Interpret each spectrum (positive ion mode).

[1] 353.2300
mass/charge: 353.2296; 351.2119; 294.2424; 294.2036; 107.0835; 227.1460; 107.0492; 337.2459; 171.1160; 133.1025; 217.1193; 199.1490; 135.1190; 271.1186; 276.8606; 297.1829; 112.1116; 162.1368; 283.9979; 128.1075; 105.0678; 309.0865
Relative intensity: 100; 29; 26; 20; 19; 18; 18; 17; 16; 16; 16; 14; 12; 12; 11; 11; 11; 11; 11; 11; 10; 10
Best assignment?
Tentative composition C20H33O5+. A better scan would help confirm this. Some main peaks are unassigned, so the spectrum may be mixed. Retention time: 4.5 min.

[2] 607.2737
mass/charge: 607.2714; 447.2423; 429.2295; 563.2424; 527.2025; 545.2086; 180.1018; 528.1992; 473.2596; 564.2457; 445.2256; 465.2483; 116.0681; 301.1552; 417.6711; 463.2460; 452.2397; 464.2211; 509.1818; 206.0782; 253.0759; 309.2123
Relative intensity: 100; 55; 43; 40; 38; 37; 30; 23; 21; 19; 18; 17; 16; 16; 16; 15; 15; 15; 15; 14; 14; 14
annotation: precursor; -; -; -; -; -; C10H14NO2+; -; -; -; -; -; -; -; -; -; -; -; -; -; -; -
What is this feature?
Tentative composition C30H40N4NaO8+. Another ion of the same compound would help confirm this. Confidence 0.65. Retention time: 4.5 min.

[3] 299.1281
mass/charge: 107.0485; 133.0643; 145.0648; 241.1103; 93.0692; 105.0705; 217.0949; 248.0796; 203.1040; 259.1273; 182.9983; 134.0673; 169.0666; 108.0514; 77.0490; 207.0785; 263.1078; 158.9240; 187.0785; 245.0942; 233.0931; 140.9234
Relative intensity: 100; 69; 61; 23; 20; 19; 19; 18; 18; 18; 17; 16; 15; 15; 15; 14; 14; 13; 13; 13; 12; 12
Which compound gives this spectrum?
[M+H]+ of C18H18O4; a weak lead is Enterolactone, O=C1OCC(Cc2cccc(O)c2)C1Cc1cccc(O)c1 or something close to it. Retention time: 4.6 min.

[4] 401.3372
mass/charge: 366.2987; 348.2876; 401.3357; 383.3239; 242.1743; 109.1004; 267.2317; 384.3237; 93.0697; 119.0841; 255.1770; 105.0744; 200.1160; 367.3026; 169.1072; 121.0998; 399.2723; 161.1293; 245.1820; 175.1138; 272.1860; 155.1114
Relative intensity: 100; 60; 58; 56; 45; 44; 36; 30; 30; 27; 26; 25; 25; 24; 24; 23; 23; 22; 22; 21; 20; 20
annotation: C22H40NO3+ (H2O + NH3 lost); C22H38NO2+ (2 H2O + NH3 lost); precursor; C22H43N2O3+ (H2O lost); C13H24NO3+ (C9H21NO lost); C8H13+; C17H31O2+ (C5H14N2O2 lost); -; C7H9+; -; -; -; -; -; -; C9H13+; -; C7H17N2O2+; -; -; C14H26NO4+ (C8H19N lost); -
Which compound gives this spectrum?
Tentative composition C22H45N2O4+. A better scan would help confirm this. Confidence 0.78. Retention time: 4.6 min.
Structure candidates for C22H41NO4 [M+NH4]+, most likely first: 0.11 CCCCCCCCC=CCCCCCCCC(=O)NC(CO)C(=O)OC; 0.89 none of these

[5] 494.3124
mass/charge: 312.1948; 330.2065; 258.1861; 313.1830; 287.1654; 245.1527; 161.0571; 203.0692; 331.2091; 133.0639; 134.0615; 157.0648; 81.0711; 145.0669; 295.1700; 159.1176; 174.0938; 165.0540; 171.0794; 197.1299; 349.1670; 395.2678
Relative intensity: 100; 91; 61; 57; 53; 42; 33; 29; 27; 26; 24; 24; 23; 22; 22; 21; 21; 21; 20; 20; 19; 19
annotation: -; C20H28NO3+ (C7H16O4 lost); C17H24NO+; -; C18H23O3+; C16H21O2+; -; C12H11O3+; -; C9H9O+; -; C11H9O+; C6H9+; -; -; C12H15+; -; C9H9O3+; C12H11O+; -; C19H25O6+ (C8H19NO lost); -
Identity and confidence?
Tentative composition C27H44NO7+. A better scan would help confirm this. Confidence 0.68. Retention time: 4.6 min.

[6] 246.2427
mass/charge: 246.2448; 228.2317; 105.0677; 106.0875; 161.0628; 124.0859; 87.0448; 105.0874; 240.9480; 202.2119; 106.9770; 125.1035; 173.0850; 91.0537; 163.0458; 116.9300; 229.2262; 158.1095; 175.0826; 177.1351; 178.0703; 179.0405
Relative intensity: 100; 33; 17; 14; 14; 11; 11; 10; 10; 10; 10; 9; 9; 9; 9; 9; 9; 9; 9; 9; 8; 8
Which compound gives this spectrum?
Tentative composition C14H32NO2+. Retention time: 4.6 min.

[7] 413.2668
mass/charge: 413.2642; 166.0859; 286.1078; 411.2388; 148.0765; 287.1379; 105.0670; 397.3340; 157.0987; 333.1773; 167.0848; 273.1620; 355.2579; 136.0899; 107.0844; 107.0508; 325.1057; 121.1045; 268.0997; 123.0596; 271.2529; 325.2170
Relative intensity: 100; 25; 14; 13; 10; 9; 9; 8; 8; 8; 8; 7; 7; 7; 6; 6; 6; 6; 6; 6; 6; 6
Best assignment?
Tentative composition C24H38NaO4+. A better scan would help confirm this. Retention time: 4.6 min.

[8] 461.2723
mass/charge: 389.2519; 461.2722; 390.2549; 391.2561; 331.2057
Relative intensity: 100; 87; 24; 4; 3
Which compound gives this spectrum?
[M+Na]+ of C21H42O9; a weak lead is CCCCCCOCCOCCOCCOCCOCCOCCOCCC(=O)O or something close to it. Confidence 0.51. Retention time: 4.6 min.
Structure candidates for C21H42O9 [M+Na]+, most likely first: 0.38 CCCCCCOCCOCCOCCOCCOCCOCCOCCC(=O)O; 0.17 CC(O)COC(C)COC(C)COC(C)COC(C)COC(C)COCCC(=O)O; 0.03 CC(O)COC(C)COC(C)COC(C)COC(C)COC(C)COC(C)C(=O)O (in silico); 0.42 none of these

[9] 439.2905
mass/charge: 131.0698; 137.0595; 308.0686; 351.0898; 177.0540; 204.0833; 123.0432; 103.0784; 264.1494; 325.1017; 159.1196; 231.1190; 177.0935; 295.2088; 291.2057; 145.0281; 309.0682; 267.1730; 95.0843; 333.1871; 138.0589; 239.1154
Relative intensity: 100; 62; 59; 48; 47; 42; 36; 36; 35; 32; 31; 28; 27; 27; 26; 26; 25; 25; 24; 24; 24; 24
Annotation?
Tentative composition C21H43O9+. Another ion of the same compound would help confirm this. Some main peaks are unassigned, so the spectrum may be mixed. Retention time: 4.7 min.

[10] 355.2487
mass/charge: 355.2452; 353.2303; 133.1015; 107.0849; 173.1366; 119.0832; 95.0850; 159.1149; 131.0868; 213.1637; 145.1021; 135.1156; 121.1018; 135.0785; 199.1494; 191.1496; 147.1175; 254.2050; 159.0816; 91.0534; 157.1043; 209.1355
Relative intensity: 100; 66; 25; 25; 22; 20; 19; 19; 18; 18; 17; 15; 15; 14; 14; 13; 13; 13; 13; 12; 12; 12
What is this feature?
Tentative composition C20H35O5+. Retention time: 4.7 min.

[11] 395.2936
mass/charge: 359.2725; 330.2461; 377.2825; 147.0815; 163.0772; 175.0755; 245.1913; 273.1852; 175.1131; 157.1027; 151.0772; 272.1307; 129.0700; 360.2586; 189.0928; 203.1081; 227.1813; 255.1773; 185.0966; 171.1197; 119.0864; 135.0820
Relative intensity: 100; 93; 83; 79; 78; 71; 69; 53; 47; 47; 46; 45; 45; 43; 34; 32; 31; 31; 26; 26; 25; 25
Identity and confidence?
Neutral losses: H2O to 377.2825, H2O + NH3 to 360.2586, 2 H2O to 359.2725. Low-mass fragments fit 129.0700 C10H9+, 119.0864 C9H11+. Retention time: 4.8 min.

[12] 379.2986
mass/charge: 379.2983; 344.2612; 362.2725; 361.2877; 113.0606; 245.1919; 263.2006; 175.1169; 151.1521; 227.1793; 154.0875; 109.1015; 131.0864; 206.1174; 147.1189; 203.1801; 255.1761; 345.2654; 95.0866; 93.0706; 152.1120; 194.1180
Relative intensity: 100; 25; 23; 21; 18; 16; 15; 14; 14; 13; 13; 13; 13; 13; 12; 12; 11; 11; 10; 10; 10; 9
annotation: precursor; -; -; C22H37N2O2+ (H2O lost); C6H9O2+; C17H25O+ (C5H14N2O2 lost); C17H27O2+ (C5H12N2O lost); -; -; -; C8H12NO2+; C8H13+; C10H11+; C12H16NO2+ (C10H23NO lost); -; C15H23+ (C7H16N2O3 lost); -; -; C7H11+; C7H9+; -; C11H16NO2+ (C11H23NO lost)
Identity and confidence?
Tentative composition C22H39N2O3+. A better scan would help confirm this. Confidence 0.80. Retention time: 4.8 min.

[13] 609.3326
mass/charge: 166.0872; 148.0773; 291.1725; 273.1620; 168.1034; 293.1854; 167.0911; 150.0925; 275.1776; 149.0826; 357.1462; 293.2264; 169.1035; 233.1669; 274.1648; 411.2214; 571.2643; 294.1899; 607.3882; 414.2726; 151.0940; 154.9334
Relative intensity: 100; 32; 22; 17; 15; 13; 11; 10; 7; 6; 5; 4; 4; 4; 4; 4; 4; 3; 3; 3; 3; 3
annotation: C9H12NO2+; -; -; C21H21+; -; C16H25N2O3+; -; C9H12NO+; -; -; -; C22H29+; -; -; -; -; -; -; -; -; -; -
What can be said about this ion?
Ion C33H45N4O7+, likely [M+H]+ of C33H44N4O7; structure open. Confidence 0.85. Retention time: 4.8 min.
Structure candidates for C33H44N4O7 [M+H]+, most likely first: 0.10 CCC1=C(C)C(Cc2[nH]c(Cc3[nH]c(CC4NC(=O)C(C)=C4CCO)c(C)c3CCC(=O)O)c(CCC(=O)O)c2C)NC1=O; 0.90 none of these

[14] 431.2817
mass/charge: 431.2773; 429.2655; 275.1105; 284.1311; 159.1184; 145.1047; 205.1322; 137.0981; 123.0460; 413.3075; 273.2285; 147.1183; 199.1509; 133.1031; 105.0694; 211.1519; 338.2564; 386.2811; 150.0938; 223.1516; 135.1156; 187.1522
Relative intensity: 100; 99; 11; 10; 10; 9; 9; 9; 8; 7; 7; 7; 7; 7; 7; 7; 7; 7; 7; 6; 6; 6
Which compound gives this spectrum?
No annotation. Retention time: 4.9 min.

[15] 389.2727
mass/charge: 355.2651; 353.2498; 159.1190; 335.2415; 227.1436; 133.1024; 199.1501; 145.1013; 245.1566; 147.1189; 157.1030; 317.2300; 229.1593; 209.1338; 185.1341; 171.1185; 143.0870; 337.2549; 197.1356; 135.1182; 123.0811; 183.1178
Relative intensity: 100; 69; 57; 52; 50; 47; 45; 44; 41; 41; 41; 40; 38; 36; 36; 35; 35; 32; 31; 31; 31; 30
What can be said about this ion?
Neutral losses: 2 H2O to 353.2498, 3 H2O to 335.2415. Low-mass fragments fit 145.1013 C11H13+, 133.1024 C10H13+, 123.0811 C8H11O+. Retention time: 5.0 min.

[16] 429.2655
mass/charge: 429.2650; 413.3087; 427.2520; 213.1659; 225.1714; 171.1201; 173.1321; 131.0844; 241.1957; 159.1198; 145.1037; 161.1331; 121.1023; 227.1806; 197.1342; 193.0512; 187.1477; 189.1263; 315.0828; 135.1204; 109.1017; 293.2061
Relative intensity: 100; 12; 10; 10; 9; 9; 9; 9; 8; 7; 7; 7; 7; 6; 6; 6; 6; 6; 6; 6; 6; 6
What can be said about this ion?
Tentative composition C26H37O5+. A better scan would help confirm this. Retention time: 5.0 min.

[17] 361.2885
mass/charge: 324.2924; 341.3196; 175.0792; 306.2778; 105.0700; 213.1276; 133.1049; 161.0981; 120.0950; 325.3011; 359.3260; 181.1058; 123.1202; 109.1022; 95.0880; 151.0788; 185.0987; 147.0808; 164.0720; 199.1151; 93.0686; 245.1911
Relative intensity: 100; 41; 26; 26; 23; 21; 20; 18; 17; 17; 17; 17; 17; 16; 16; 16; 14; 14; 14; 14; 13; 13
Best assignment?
Low-mass fragments fit 109.1022 C8H13+, 105.0700 C8H9+. Retention time: 5.0 min.

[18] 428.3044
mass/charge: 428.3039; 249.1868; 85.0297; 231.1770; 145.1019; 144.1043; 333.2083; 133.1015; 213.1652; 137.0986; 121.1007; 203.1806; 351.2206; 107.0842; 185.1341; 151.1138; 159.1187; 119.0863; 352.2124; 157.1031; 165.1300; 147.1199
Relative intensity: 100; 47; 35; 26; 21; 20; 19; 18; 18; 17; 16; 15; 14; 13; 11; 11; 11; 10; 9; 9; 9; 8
annotation: precursor; C16H25O2+ (C7H17NO4 lost); C4H5O2+; -; C11H13+; -; C20H29O4+ (C3H13NO2 lost); C10H13+; C16H21+; -; C9H13+; C15H23+; -; C8H11+; -; -; -; C9H11+; -; -; -; -
Identity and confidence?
Tentatively the lipid CAR 16:2;O2 (C23H41NO6, [M+H]+). Confidence 0.53. Retention time: 5.0 min.

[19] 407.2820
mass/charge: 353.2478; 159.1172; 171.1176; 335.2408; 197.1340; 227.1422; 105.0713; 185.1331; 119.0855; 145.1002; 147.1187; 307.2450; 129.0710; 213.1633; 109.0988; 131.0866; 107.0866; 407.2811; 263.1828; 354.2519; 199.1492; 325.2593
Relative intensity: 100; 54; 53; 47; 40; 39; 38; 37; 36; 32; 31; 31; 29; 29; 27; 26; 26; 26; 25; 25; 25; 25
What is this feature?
Tentative composition C24H39O5+. Retention time: 5.0 min.

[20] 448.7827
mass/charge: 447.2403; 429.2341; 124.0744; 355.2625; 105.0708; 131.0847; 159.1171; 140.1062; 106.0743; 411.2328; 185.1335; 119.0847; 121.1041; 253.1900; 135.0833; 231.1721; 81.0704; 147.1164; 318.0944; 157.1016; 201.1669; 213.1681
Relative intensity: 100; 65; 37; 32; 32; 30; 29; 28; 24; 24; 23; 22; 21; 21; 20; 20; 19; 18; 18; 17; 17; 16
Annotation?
Low-mass fragments fit 159.1171 C12H15+, 157.1016 C12H13+, 105.0708 C8H9+, 81.0704 C6H9+. Retention time: 5.0 min.

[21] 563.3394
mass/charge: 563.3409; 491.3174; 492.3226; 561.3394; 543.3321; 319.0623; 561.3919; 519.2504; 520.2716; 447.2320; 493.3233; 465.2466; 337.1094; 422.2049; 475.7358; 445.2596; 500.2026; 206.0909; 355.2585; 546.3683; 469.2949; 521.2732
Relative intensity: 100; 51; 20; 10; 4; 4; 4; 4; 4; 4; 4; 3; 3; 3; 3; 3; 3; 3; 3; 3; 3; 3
annotation: precursor; C24H44N4NaO5+ (C3H4O2 lost); -; -; -; -; -; -; -; C23H36NaO7+ (C4H12N4 lost); -; -; C12H18N4NaO6+; -; -; -; -; -; -; -; -; -
Best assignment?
Tentative composition C27H48N4NaO7+. A better scan would help confirm this. Confidence 0.77. Retention time: 5.1 min.

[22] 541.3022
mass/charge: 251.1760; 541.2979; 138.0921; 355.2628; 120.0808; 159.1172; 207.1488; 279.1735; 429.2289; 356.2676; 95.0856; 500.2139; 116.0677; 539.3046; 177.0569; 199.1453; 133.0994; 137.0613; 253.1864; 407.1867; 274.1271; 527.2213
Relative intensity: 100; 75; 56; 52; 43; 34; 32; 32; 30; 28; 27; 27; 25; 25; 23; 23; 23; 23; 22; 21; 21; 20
annotation: C14H23N2O2+; precursor; C8H12NO+; C24H35O2+ (C5H6N4O4 lost); C8H10N+; C12H15+; C12H19N2O+; C20H23O+; -; C22H34N3O+ (C7H7NO5 lost); C7H11+; -; -; -; -; C10H19N2O2+; -; -; C9H25N4O4+; C25H27O5+ (C4H14N4O lost); -; -
What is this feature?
Tentative composition C29H41N4O6+. A better scan would help confirm this. Confidence 0.73. Retention time: 5.1 min.

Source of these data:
Source: Mus musculus
MS platform: maXis
Method: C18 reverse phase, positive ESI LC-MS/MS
Treatment stage: Treatment
Treatment: pHMO in drinking water
Time: day of treatment: d4
Material: feces
